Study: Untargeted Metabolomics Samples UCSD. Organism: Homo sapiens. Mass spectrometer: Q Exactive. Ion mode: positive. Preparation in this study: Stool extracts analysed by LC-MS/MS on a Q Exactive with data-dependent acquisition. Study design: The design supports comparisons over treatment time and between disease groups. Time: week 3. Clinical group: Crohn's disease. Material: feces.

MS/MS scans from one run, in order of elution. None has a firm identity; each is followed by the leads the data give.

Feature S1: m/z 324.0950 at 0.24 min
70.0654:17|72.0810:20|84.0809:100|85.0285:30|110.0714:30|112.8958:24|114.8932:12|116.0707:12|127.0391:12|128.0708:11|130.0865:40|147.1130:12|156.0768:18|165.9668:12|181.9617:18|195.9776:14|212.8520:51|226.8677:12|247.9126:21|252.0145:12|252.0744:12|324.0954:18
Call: Low-mass fragments fit 156.0768 C6H10N3O2+, 147.1130 C6H15N2O2+, 130.0865 C6H12NO2+, 128.0708 C6H10NO2+, 127.0391 C6H7O3+, 116.0707 C5H10NO2+, 110.0714 C5H8N3+, 85.0285 C4H5O2+, 84.0809 C5H10N+, 72.0810 C4H10N+, 70.0654 C4H8N+.

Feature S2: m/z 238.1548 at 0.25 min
69.0338:4 = C4H5O+ (loss of C8H15N3O)|72.0810:6 = C4H10N+ (loss of C8H10N2O2)|81.0336:4 = C5H5O+ (loss of C7H15N3O)|84.0808:100 = C5H10N+ (loss of C7H10N2O2)|85.0285:15 = C4H5O2+ (loss of C8H15N3)|85.0842:5|90.0549:4 = C3H8NO2+ (loss of C9H12N2)|97.0284:15 = C5H5O2+ (loss of C7H15N3)|109.0761:13 = C6H9N2+ from *NCc1ccccn1|110.0601:15 = C6H8NO+ (loss of C6H12N2O)|114.0663:11 = C4H8N3O+ (loss of C8H12O)|126.0663:10 = C5H8N3O+ (loss of C7H12O)|127.0391:6|130.0865:45 = C6H12NO2+ from *CCCCC(N)C(=O)O|143.0705:9|149.1074:4 = C9H13N2+ from *CCCNCc1ccccn1|175.1233:5 = C11H15N2+ (loss of CH5NO2)|185.0811:4|193.1339:10 = C11H17N2O+ (loss of CH3NO)|202.0713:5|220.0815:11|238.1547:20 = precursor
Call: Likely 2-amino-6-(pyridin-2-ylmethylamino)hexanoic acid, NC(CCCCNCc1ccccn1)C(=O)O (C12H19N3O2, [M+H]+). Class: Carboxylic acids and derivatives. (p = 0.72).
Possible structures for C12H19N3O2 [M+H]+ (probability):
  2-amino-6-(pyridin-2-ylmethylamino)hexanoic acid, NC(CCCCNCc1ccccn1)C(=O)O, p=72%
  other, p=28%

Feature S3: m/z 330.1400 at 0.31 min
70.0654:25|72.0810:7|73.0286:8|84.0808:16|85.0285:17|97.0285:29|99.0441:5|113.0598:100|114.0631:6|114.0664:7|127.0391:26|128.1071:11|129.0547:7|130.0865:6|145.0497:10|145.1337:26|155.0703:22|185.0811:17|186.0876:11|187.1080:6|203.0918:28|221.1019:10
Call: Low-mass fragments fit 145.1337 C7H17N2O+, 130.0865 C6H12NO2+, 129.0547 C6H9O3+, 128.1071 C7H14NO+, 127.0391 C6H7O3+, 114.0664 C4H8N3O+, 113.0598 C6H9O2+, 99.0441 C5H7O2+, 97.0285 C5H5O2+, 85.0285 C4H5O2+, 84.0808 C5H10N+, 73.0286 C3H5O2+, 72.0810 C4H10N+, 70.0654 C4H8N+. Candidate ion formulas, none certain: C11H24NO10+, score 0.20; C12H20N5O6+, score 0.17.

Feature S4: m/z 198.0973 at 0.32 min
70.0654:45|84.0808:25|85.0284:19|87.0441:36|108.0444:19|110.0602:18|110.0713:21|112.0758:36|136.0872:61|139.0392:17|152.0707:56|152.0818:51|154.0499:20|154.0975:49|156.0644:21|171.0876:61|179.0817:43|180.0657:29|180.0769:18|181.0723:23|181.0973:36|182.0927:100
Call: Tentative composition C6H16NO6+. This scan alone may not settle the call.

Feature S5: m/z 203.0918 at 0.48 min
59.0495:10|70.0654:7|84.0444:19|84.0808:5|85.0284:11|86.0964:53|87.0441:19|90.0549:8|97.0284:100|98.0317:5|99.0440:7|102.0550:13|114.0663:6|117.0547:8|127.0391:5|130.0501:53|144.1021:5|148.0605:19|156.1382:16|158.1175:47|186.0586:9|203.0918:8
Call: Low-mass fragments fit 148.0605 C5H10NO4+, 130.0501 C5H8NO3+, 127.0391 C6H7O3+, 117.0547 C5H9O3+, 114.0663 C4H8N3O+, 99.0440 C5H7O2+, 97.0284 C5H5O2+, 87.0441 C4H7O2+, 85.0284 C4H5O2+, 84.0808 C5H10N+, 84.0444 C4H6NO+, 70.0654 C4H8N+, 59.0495 C3H7O+.

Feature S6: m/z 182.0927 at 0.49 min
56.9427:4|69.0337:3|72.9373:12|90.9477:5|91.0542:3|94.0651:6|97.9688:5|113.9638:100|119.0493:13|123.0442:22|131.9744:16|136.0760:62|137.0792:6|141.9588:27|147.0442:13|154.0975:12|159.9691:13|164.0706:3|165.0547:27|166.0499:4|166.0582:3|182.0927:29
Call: Neutral losses: CO to 154.0975. Low-mass fragments fit 154.0975 C7H12N3O+, 136.0760 C8H10NO+, 123.0442 C7H7O2+, 94.0651 C6H8N+.

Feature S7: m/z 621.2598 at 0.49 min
57.0339:5 = C3H5O+|59.0495:6 = C3H7O+|69.0337:6 = C4H5O+|81.0336:4 = C5H5O+|83.0492:5 = C5H7O+|85.0284:33 = C4H5O2+|87.0441:6 = C4H7O2+|101.0597:31 = C5H9O2+|111.0441:5 = C6H7O2+|119.0704:3|127.0391:5 = C6H7O3+|129.0547:4 = C6H9O3+|143.0704:100 = C7H11O3+|144.0737:7|145.0497:5 = C6H9O4+|147.0653:3|161.0808:17 = C7H13O4+|167.0703:5 = C9H11O3+|183.0865:9 = C6H15O6+|185.0810:12 = C9H13O4+|243.1225:4|261.1331:4
Call: Tentative composition C24H45O18+. (p = 0.78)

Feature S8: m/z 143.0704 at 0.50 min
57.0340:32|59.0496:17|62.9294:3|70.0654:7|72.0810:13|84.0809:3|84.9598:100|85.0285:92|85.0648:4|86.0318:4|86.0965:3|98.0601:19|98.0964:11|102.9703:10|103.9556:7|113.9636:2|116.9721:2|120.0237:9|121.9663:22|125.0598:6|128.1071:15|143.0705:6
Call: Tentative composition C7H11O3+. This ion alone may not settle the call. Some main peaks are unassigned, so the spectrum may be mixed.

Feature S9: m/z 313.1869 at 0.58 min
70.0654:10 = C4H8N+|72.0810:5 = C4H10N+|84.0808:27 = C5H10N+|97.0284:5 = C5H5O2+|110.0714:5 = C5H8N3+|114.0662:8 = C4H8N3O+ (loss of C10H17NO3)|116.0707:5 = C5H10NO2+ (loss of C9H15N3O2)|130.0866:8 = C6H12NO2+ (loss of C8H13N3O2)|138.0552:6 = C7H8NO2+ (loss of C7H17N3O2)|143.0704:5 = C7H11O3+ (loss of C7H14N4O)|180.1133:100 = C9H14N3O+ (loss of C5H11NO3)|181.1169:10|184.0603:7 = C8H10NO4+ (loss of C6H15N3)|197.1402:10 = C9H17N4O+ (loss of C5H8O3)|198.1239:23 = C9H16N3O2+ (loss of C5H9NO2)|243.1450:93 = C10H19N4O3+ (loss of C4H6O)|244.1490:9|267.1817:10 = C13H23N4O2+ (loss of CH2O2)|274.0373:6|292.0480:8|295.1767:17 = C14H23N4O3+ (loss of H2O)|313.1872:87 = precursor
Call: C14H25N4O4+; most likely C14H24N4O4 as [M+H]+. No structure assigned. Class: Carboxylic acids and derivatives. (p = 0.73)

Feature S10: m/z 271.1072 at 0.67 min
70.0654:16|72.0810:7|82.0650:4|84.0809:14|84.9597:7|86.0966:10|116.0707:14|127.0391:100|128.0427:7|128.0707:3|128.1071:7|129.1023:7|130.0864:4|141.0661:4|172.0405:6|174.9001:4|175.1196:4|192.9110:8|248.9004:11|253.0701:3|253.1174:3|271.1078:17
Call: Candidate ion formulas, none certain: C15H15N2O3+, score 0.54. If right, neutral C15H14N2O3, [M+H]+. If C15H15N2O3+: assigned ions: 141.0661 C6H9N2O2+, 127.0391 C6H7O3+, 116.0707 C5H10NO2+, 84.0809 C5H10N+, 82.0650 C5H8N+, 70.0654 C4H8N+.

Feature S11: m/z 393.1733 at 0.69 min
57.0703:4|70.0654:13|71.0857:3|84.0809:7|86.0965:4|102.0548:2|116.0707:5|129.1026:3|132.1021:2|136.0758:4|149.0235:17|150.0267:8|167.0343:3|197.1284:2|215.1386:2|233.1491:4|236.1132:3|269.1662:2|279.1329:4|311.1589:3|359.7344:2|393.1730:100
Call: Low-mass fragments fit 136.0758 C8H10NO+, 132.1021 C6H14NO2+, 129.1026 C6H13N2O+, 116.0707 C5H10NO2+, 102.0548 C4H8NO2+, 86.0965 C5H12N+, 84.0809 C5H10N+, 71.0857 C5H11+, 70.0654 C4H8N+, 57.0703 C4H9+.

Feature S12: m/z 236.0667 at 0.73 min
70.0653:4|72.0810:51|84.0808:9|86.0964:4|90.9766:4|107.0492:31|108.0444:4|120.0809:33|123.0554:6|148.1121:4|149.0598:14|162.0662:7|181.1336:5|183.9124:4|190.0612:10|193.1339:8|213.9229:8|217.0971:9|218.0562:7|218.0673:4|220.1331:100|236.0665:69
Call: Tentative composition C10H10N3O4+. This scan alone may not settle the call.

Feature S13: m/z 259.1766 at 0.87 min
60.0560:6|70.0654:27 = C4H8N+ (loss of C7H15N3O3)|84.0809:21 = C5H10N+ (loss of C6H13N3O3)|86.0965:43 = C5H12N+ (loss of C6H11N3O3)|101.0710:10 = C4H9N2O+ (loss of C7H14N2O2)|112.0868:10 = C5H10N3+ (loss of C6H13NO3)|115.0867:16 = C5H11N2O+ (loss of C6H12N2O2)|116.0708:14 = C5H10NO2+ (loss of C6H13N3O)|129.0658:9 = C5H9N2O2+ (loss of C6H14N2O)|130.0865:15 = C6H12NO2+ (loss of C5H11N3O)|132.1021:24 = C6H14NO2+ (loss of C5H9N3O)|136.0759:6 = C8H10NO+ (loss of C3H13N3O2)|142.1229:11 = C8H16NO+ (loss of C3H7N3O2)|143.1181:10 = C7H15N2O+ (loss of C4H8N2O2)|158.0924:33 = C6H12N3O2+ (loss of C5H11NO)|175.1190:28 = C6H15N4O2+ (loss of C5H8O)|189.1237:15 = C8H17N2O3+ (loss of C3H6N2)|197.1289:7 = C10H17N2O2+ (loss of CH6N2O)|199.1445:9 = C10H19N2O2+ (loss of CH4N2O)|200.1283:20 = C10H18NO3+ (loss of CH5N3)|242.1497:19 = C11H20N3O3+ (loss of NH3)|259.1764:100 = precursor
Call: Tentatively Arg-C5:0, CCCCC(=O)NC(CCCNC(=N)N)C(=O)O or a related isomer (C11H22N4O3, [M+H]+). This structure is predicted, not taken from a compound database. (p = 0.53).
Possible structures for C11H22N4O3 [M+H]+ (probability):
  Arg-C5:0, CCCCC(=O)NC(CCCNC(=N)N)C(=O)O (in silico), p=53%
  CC(C)CC(=O)NC(CCCNC(=N)N)C(=O)O (in silico), p=4%
  other, p=43%

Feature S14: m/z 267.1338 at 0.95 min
72.0810:80 = C4H10N+ (loss of C9H9NO4)|73.0844:3|89.1073:4|104.0706:2|114.0915:3|119.0492:3|120.0810:6 = C8H10N+ (loss of C5H9NO4)|136.0760:53 = C8H10NO+ (loss of C5H9NO3)|137.0600:65 = C8H9O2+ (loss of C5H10N2O2)|138.0632:5|179.0704:24 = C10H11O3+ (loss of C3H8N2O)|180.0738:2|250.1437:100|251.1472:17|267.1334:2 = precursor
Call: C13H19N2O4+; most likely C13H18N2O4 as [M+H]+. No structure assigned. (p = 0.98)

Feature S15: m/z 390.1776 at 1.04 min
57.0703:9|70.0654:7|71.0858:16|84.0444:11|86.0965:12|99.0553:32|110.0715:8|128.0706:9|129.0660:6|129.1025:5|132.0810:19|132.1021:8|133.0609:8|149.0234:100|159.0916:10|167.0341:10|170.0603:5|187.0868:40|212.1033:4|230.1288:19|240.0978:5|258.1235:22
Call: Low-mass fragments fit 159.0916 C10H11N2+, 132.1021 C6H14NO2+, 132.0810 C9H10N+, 129.1025 C6H13N2O+, 129.0660 C5H9N2O2+, 128.0706 C6H10NO2+, 110.0715 C5H8N3+, 99.0553 C4H7N2O+, 86.0965 C5H12N+, 84.0444 C4H6NO+, 71.0858 C5H11+, 70.0654 C4H8N+, 57.0703 C4H9+. Candidate ion formulas, none certain: C18H24N5O5+, score 0.25.

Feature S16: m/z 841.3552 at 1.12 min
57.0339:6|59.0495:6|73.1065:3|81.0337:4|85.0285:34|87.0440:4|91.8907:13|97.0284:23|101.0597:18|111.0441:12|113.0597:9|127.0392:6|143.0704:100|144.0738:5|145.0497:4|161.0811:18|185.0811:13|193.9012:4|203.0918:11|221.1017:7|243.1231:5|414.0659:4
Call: Low-mass fragments fit 161.0811 C7H13O4+, 143.0704 C7H11O3+, 127.0392 C6H7O3+, 113.0597 C6H9O2+, 111.0441 C6H7O2+, 101.0597 C5H9O2+, 97.0284 C5H5O2+, 85.0285 C4H5O2+, 59.0495 C3H7O+, 57.0339 C3H5O+.

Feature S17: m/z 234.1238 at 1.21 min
58.0656:10 = C3H8N+ (loss of C9H8N2O2)|72.0811:1|74.0603:2 = C3H8NO+ (loss of C9H8N2O)|84.0809:1|86.0601:2 = C4H8NO+ (loss of C8H8N2O)|86.0964:2 = C5H12N+ (loss of C7H4N2O2)|91.8913:1|104.0706:2 = C4H10NO2+ (loss of C8H6N2)|107.0491:18 = C7H7O+ (loss of C5H9N3O)|108.0525:1|110.0712:1|143.9563:1|150.0916:5 = C9H12NO+ (loss of C3H4N2O)|164.1071:34 = C10H14NO+ (loss of C2H2N2O)|165.1103:5|170.0638:2|190.1346:1|193.9304:1|198.1129:1|206.1289:4 = C11H16N3O+ (loss of CO)|216.1235:1|234.1236:100 = precursor
Call: C12H16N3O2+; most likely C12H15N3O2 as [M+H]+. No structure assigned. (p = 0.74).
Possible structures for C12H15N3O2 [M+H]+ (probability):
  CC1(C)C(=O)NC(=N)N1Cc1cccc(O)c1, p=5%
  CN1C(N)=NC(=O)C1(C)Cc1ccc(O)cc1 (in silico), p=5%
  CC1(CCc2ccc(O)cc2)NC(=O)NC1=N, p=3%
  other, p=87%

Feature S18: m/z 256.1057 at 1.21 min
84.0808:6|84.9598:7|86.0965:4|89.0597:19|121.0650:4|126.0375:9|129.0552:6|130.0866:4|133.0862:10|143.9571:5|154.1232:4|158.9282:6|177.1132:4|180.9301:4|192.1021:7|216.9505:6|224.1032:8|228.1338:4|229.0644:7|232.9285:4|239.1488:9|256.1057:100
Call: Composition C12H15N3NaO2+; not identified further. This ion alone may not settle the call.

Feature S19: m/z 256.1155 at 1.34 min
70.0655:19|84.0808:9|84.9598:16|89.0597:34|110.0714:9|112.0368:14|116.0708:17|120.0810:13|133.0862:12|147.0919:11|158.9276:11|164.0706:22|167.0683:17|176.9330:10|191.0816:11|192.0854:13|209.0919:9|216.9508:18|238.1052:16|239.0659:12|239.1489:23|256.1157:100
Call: Tentative composition C10H19NNaO5+.

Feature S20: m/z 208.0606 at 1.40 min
81.0700:3|84.9597:11|87.0441:2|96.0444:8 = C5H6NO+ (loss of C5H4O3)|125.9863:3|127.0755:7|143.9971:2|145.0861:5|148.0394:7 = C8H6NO2+ (loss of C2H4O2)|162.0549:100 = C9H8NO2+ (loss of CH2O2)|163.0583:13|184.9696:4|190.0501:6 = C10H8NO3+ (loss of H2O)|208.0605:3 = precursor
Call: C10H10NO4+; most likely C10H9NO4 as [M+H]+. No structure assigned. (p = 0.88)

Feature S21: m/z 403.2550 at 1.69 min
70.0654:95 = C4H8N+|72.0811:13 = C4H10N+|86.0964:100 = C5H12N+|87.0999:8|97.8752:6|101.0712:7 = C4H9N2O+|147.0770:9 = C5H11N2O3+|156.0781:6|168.9722:6|170.1880:7|173.1291:20 = C8H17N2O2+|187.1081:13 = C8H15N2O3+|199.1814:18 = C11H23N2O+|201.1239:14 = C9H17N2O3+|203.1394:15 = C9H19N2O3+|218.1222:7|227.1759:14 = C12H23N2O2+ (loss of C6H12N2O4)|229.1545:97 = C11H21N2O3+ (loss of C7H14N2O3)|230.1590:8|262.7771:8|283.0758:7|286.2477:8
Call: Tentative composition C18H35N4O6+. (p = 0.53)

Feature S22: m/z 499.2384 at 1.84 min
55.0545:4 = C4H7+|57.0339:4 = C3H5O+|59.0495:17 = C3H7O+|69.0336:5 = C4H5O+|74.8809:4|85.0284:38 = C4H5O2+|87.0441:12 = C4H7O2+|97.0285:10 = C5H5O2+|101.0597:40 = C5H9O2+|111.0442:8 = C6H7O2+|113.0598:9 = C6H9O2+|115.1174:5|127.0391:6 = C6H7O3+|143.0704:100 = C7H11O3+|161.0809:10 = C7H13O4+|167.0705:6 = C9H11O3+|185.0811:12 = C9H13O4+|238.7507:6|251.1773:5|280.7259:5|296.1731:6
Call: C21H39O13+; most likely C21H38O13 as [M+H]+. No structure assigned. (p = 0.85)
